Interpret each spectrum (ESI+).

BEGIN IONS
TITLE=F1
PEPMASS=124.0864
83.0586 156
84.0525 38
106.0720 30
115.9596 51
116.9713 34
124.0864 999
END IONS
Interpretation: The ion is C6H10N3+. This scan alone may not settle the call. It comes off at 7.9 min.

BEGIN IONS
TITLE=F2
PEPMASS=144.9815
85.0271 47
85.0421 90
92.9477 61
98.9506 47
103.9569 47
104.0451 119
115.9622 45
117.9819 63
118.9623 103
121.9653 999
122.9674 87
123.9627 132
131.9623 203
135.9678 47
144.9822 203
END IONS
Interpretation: Likely inorganic or metal-containing ion. It comes off at 8.4 min.

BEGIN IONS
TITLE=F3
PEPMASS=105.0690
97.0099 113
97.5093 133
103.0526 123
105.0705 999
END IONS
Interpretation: The ion is C8H9+. This scan alone may not settle the call. It comes off at 8.6 min.

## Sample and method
Study organism: Homo sapiens
Instrument: maXis
Study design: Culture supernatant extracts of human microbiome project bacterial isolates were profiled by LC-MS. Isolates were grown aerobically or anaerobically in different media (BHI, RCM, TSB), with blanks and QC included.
This injection: method: C18 reverse phase, positive ESI, maXis Impact HD; medium: tryptic soy broth; extract: SPE, 100% methanol elution; setting: anaerobic; strain: Gardnerella vaginalis JCP7659; material: culture supernatant
Title: HMP cultures full set
Repository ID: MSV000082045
